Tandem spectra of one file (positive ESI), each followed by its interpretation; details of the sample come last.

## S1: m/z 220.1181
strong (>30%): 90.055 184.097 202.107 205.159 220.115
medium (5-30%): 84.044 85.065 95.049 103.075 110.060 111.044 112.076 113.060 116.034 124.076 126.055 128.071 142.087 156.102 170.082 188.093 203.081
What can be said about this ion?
[M+H]+ of C9H17NO5, probably pantothenic acid, CC(C)(CO)C(O)C(=O)NCCC(=O)O. Observed at 84 s.
Chance of each structure for C9H17NO5 [M+H]+: pantothenic acid, CC(C)(CO)C(O)C(=O)NCCC(=O)O, p=0.77; 2-[(2,4-dihydroxy-3,3-dimethylbutanoyl)amino]propanoic acid, CC(NC(=O)C(O)C(C)(C)CO)C(=O)O, p=0.07; not listed, p=0.16
Annotated peaks: 84.044: C4H6NO+ (C5H12O4 lost); 85.065: C5H9O+ (C4H9NO4 lost); 90.055: C3H8NO2+ (C6H10O3 lost); 95.049: C6H7O+ (C3H11NO4 lost); 103.075: C5H11O2+ from *C(O)C(C)(C)CO; 110.060: C6H8NO+ (C3H10O4 lost); 111.044: C6H7O2+ (C3H11NO3 lost); 112.076: C6H10NO+ (C3H8O4 lost); 113.060: C6H9O2+ (C3H9NO3 lost); 116.034: C4H6NO3+ from *C(=O)NCCC(=O)O; 124.076: C7H10NO+ (C2H8O4 lost); 126.055: C6H8NO2+ (C3H10O3 lost); 128.071: C6H10NO2+ (C3H8O3 lost); 142.087: C7H12NO2+ (C2H6O3 lost); 156.102: C8H14NO2+ (CH2O2 + H2O lost); 170.082: C8H12NO3+ (CH6O2 lost); 184.097: C9H14NO3+ (2 H2O lost); 188.093: C8H14NO4+ (CH4O lost); 202.107: C9H16NO4+ (H2O lost)

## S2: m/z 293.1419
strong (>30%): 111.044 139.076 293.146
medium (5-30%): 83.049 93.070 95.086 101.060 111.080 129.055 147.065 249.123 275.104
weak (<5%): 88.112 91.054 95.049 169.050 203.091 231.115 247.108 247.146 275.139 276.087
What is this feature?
Ranked ion formulas (unconfirmed): C13H25O5S+ (71% of fragment height). Top candidate: [M+H]+ of C13H24O5S. If C13H25O5S+: fragments: 203.091 C9H15O5+, 147.065 C6H11O4+, 139.076 C8H11O2+, 129.055 C6H9O3+, 111.080 C7H11O+, 111.044 C6H7O2+, 101.060 C5H9O2+, 95.086 C7H11+, 95.049 C6H7O+, 93.070 C7H9+, 91.054 C7H7+, 83.049 C5H7O+. Observed at 67 s.

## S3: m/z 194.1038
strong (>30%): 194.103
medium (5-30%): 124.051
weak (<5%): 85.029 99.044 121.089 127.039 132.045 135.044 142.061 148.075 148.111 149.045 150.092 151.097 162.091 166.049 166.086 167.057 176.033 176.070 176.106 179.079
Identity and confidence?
C8H12N5O+; most likely C8H11N5O as [M+H]+. No structure assigned. Observed at 65 s.

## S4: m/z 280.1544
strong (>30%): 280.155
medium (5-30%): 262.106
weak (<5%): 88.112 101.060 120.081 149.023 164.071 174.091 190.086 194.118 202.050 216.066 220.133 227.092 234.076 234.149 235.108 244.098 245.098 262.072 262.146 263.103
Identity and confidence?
Composition C15H22NO4+; not identified further. Observed at 79 s.
Annotated peaks: 88.112: C5H14N+ (C10H8O4 lost); 101.060: C5H9O2+ (C10H13NO2 lost); 120.081: C8H10N+ (C7H12O4 lost); 149.023: C8H5O3+ (C7H17NO lost); 164.071: C9H10NO2+ (C6H12O2 lost); 174.091: C11H12NO+ (C4H10O3 lost); 190.086: C11H12NO2+ (C4H10O2 lost); 194.118: C11H16NO2+ (C4H6O2 lost); 220.133: C13H18NO2+ (C2H4O2 lost); 234.149: C14H20NO2+ (CH2O2 lost); 280.155: C15H22NO4+ precursor

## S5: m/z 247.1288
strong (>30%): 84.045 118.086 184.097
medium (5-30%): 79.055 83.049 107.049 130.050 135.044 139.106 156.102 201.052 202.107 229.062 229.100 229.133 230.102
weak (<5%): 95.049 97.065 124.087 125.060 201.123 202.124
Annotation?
Tentatively gamma-glutamylvaline, CC(C)C(NC(=O)CCC(N)C(=O)O)C(=O)O (C10H18N2O5, [M+H]+). Likely class: Carboxylic acids and derivatives. Observed at 83 s.
Chance of each structure for C10H18N2O5 [M+H]+: gamma-glutamylvaline, CC(C)C(NC(=O)CCC(N)C(=O)O)C(=O)O, p=0.68; 2-amino-5-[[(1S)-1-carboxybutyl]amino]-5-oxopentanoic acid, CCCC(NC(=O)CCC(N)C(=O)O)C(=O)O, p=0.08; not listed, p=0.24
Annotated peaks: 79.055: C6H7+ (C4H12N2O5 lost); 83.049: C5H7O+ (C5H12N2O4 lost); 84.045: C4H6NO+ (C6H13NO4 lost); 95.049: C6H7O+ (C4H12N2O4 lost); 107.049: C7H7O+ (C3H12N2O4 lost); 118.086: C5H12NO2+ (C5H7NO3 lost); 130.050: C5H8NO3+ (C5H11NO2 lost); 135.044: C8H7O2+ (C2H12N2O3 lost); 156.102: C8H14NO2+ (C2H5NO3 lost); 184.097: C9H14NO3+ (CH5NO2 lost); 201.123: C9H17N2O3+ (CH2O2 lost); 202.107: C9H16NO4+ (CH3NO lost); 230.102: C10H16NO5+ (NH3 lost)

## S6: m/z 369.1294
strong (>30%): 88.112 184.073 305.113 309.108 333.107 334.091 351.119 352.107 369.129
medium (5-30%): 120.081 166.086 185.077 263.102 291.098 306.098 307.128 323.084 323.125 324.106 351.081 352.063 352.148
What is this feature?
Losses from the precursor: H2O to 351.119, 2 H2O to 333.107, C2H4O2 to 309.108, CH2O2 + H2O to 305.113. Fragments with one fitting formula: 166.086 C9H12NO2+, 120.081 C8H10N+, 88.112 C5H14N+. Observed at 76 s.

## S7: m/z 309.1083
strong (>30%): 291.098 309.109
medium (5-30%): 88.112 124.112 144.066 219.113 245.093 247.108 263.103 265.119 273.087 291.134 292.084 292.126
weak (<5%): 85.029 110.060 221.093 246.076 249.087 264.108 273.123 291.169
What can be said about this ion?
C14H17N2O6+; most likely C14H16N2O6 as [M+H]+. No structure assigned. Observed at 65 s.
Annotated peaks: 85.029: C4H5O2+; 110.060: C6H8NO+ (C8H9NO5 lost); 124.112: C8H14N+ (C6H3NO6 lost); 144.066: C6H10NO3+ (C8H7NO3 lost); 219.113: C12H15N2O2+ (C2H2O4 lost); 245.093: C13H13N2O3+ (CH2O2 + H2O lost); 246.076: C13H12NO4+ (CH5NO2 lost); 247.108: C13H15N2O3+ (CH2O3 lost); 249.087: C12H13N2O4+ (C2H4O2 lost); 263.103: C13H15N2O4+ (CH2O2 lost); 265.119: C13H17N2O4+ (CO2 lost); 273.087: C14H13N2O4+ (2 H2O lost); 291.098: C14H15N2O5+ (H2O lost); 309.109: C14H17N2O6+ precursor

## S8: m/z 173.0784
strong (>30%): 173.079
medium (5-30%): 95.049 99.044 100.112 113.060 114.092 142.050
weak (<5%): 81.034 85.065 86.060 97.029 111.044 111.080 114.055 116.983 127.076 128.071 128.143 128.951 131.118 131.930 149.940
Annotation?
Tentative composition C6H14NaO4+. A better scan would help confirm this. Observed at 64 s.

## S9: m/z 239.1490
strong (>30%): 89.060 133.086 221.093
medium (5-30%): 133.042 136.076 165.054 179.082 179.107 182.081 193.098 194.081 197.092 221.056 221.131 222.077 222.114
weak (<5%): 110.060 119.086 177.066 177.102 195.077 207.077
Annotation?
Fragments with one fitting formula: 136.076 C8H10NO+, 133.086 C6H13O3+, 89.060 C4H9O2+. Observed at 71 s.

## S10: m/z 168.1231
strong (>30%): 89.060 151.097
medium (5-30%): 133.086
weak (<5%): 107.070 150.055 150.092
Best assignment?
[M+NH4]+ of C6H14O4, probably Triethylene glycol, OCCOCCOCCO. Observed at 63 s.
Chance of each structure for C6H14O4 [M+NH4]+: Triethylene glycol, OCCOCCOCCO, p=0.81; not listed, p=0.19
Annotated peaks: 89.060: C4H9O2+ from *CCOCCO; 107.070: C4H11O3+ from *OCCOCCO; 133.086: C6H13O3+ (H2O + NH3 lost); 151.097: C6H15O4+ (NH3 lost)

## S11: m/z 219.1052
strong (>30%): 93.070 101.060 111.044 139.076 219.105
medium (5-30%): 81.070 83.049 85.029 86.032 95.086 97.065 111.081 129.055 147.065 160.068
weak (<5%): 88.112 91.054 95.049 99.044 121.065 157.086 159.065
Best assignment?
Tentative composition C10H19O3S+. The call may need more than this one scan. Observed at 63 s.
Annotated peaks: 81.070: C6H9+ (C4H10O3S lost); 83.049: C5H7O+ (C5H12O2S lost); 85.029: C4H5O2+ (C6H14OS lost); 91.054: C7H7+ (C3H12O3S lost); 93.070: C7H9+ (C3H10O3S lost); 95.086: C7H11+ (C3H8O3S lost); 97.065: C6H9O+ (C4H10O2S lost); 99.044: C5H7O2+ (C5H12OS lost); 101.060: C5H9O2+ (C5H10OS lost); 111.044: C6H7O2+ (C4H12OS lost); 111.081: C7H11O+ (C3H8O2S lost); 121.065: C8H9O+ (C2H10O2S lost); 129.055: C6H9O3+ (C4H10S lost); 139.076: C8H11O2+ (C2H8OS lost); 157.086: C8H13O3+ (C2H6S lost); 219.105: C10H19O3S+ precursor

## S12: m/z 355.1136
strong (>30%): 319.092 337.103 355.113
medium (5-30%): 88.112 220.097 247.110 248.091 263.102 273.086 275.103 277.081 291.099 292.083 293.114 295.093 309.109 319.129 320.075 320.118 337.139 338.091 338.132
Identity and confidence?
C15H19N2O8+; most likely C15H18N2O8 as [M+H]+. No structure assigned. Observed at 63 s.
Annotated peaks: 88.112: C5H14N+; 220.097: C12H14NO3+ (C3H5NO5 lost); 248.091: C13H14NO4+ (C2H5NO4 lost); 263.102: C13H15N2O4+ (C2H4O4 lost); 275.103: C14H15N2O4+ (CH4O4 lost); 277.081: C13H13N2O5+ (C2H6O3 lost); 293.114: C14H17N2O5+ (CH2O3 lost); 295.093: C13H15N2O6+ (C2H4O2 lost); 309.109: C14H17N2O6+ (CH2O2 lost); 319.092: C15H15N2O6+ (2 H2O lost); 337.103: C15H17N2O7+ (H2O lost); 355.113: C15H19N2O8+ precursor

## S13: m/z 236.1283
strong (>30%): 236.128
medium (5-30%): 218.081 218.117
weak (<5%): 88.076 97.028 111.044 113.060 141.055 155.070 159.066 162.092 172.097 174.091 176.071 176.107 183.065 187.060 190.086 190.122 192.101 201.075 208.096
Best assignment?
Composition C13H18NO3+; not identified further. Observed at 69 s.
Annotated peaks: 88.076: C4H10NO+ (C9H8O2 lost); 97.028: C5H5O2+ (C8H13NO lost); 111.044: C6H7O2+ (C7H11NO lost); 113.060: C6H9O2+ (C7H9NO lost); 141.055: C7H9O3+ (C6H9N lost); 155.070: C8H11O3+ (C5H7N lost); 162.092: C10H12NO+ (C3H6O2 lost); 172.097: C8H14NO3+ (C5H4 lost); 174.091: C11H12NO+ (C2H6O2 lost); 176.071: C10H10NO2+ (C3H8O lost); 176.107: C11H14NO+ (C2H4O2 lost); 190.086: C11H12NO2+ (C2H6O lost); 190.122: C12H16NO+ (CH2O2 lost); 192.101: C11H14NO2+ (C2H4O lost); 208.096: C11H14NO3+ (C2H4 lost); 218.117: C13H16NO2+ (H2O lost); 236.128: C13H18NO3+ precursor

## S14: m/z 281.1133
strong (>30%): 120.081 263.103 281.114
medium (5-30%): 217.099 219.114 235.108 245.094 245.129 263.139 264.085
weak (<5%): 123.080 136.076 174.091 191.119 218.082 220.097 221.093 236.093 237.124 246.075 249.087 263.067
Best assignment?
C13H17N2O5+; most likely C13H16N2O5 as [M+H]+. No structure assigned. Observed at 80 s.
Annotated peaks: 120.081: C8H10N+ (C5H7NO5 lost); 123.080: C8H11O+ (C5H6N2O4 lost); 136.076: C8H10NO+ (C5H7NO4 lost); 174.091: C11H12NO+ (C2H5NO4 lost); 191.119: C11H15N2O+ (C2H2O4 lost); 218.082: C12H12NO3+ (CH5NO2 lost); 220.097: C12H14NO3+ (CH3NO2 lost); 221.093: C11H13N2O3+ (C2H4O2 lost); 235.108: C12H15N2O3+ (CH2O2 lost); 236.093: C12H14NO4+ (CH3NO lost); 237.124: C12H17N2O3+ (CO2 lost); 246.075: C13H12NO4+ (H2O + NH3 lost); 249.087: C12H13N2O4+ (CH4O lost); 263.103: C13H15N2O4+ (H2O lost); 281.114: C13H17N2O5+ precursor

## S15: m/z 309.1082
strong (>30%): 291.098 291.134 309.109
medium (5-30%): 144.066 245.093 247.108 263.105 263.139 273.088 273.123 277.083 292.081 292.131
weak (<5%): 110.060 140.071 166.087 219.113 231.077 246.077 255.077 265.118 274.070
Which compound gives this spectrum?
C14H17N2O6+; most likely C14H16N2O6 as [M+H]+. No structure assigned. Observed at 85 s.
Annotated peaks: 110.060: C6H8NO+ (C8H9NO5 lost); 140.071: C7H10NO2+ (C7H7NO4 lost); 144.066: C6H10NO3+ (C8H7NO3 lost); 166.087: C9H12NO2+ (C5H5NO4 lost); 219.113: C12H15N2O2+ (C2H2O4 lost); 231.077: C12H11N2O3+ (C2H6O3 lost); 245.093: C13H13N2O3+ (CH2O2 + H2O lost); 246.077: C13H12NO4+ (CH5NO2 lost); 247.108: C13H15N2O3+ (CH2O3 lost); 255.077: C14H11N2O3+ (3 H2O lost); 265.118: C13H17N2O4+ (CO2 lost); 273.088: C14H13N2O4+ (2 H2O lost); 277.083: C13H13N2O5+ (CH4O lost); 291.098: C14H15N2O5+ (H2O lost); 292.081: C14H14NO6+ (NH3 lost); 309.109: C14H17N2O6+ precursor

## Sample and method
Source given for the study: Ocean Environmental Samples
Mass spectrometer: Q Exactive
Study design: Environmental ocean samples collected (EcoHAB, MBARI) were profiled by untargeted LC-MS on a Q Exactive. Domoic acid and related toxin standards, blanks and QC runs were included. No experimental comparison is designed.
Run details: method: Q Exactive
Study: 220420 EcoHABMBARI0421 EnvMetabOrbi
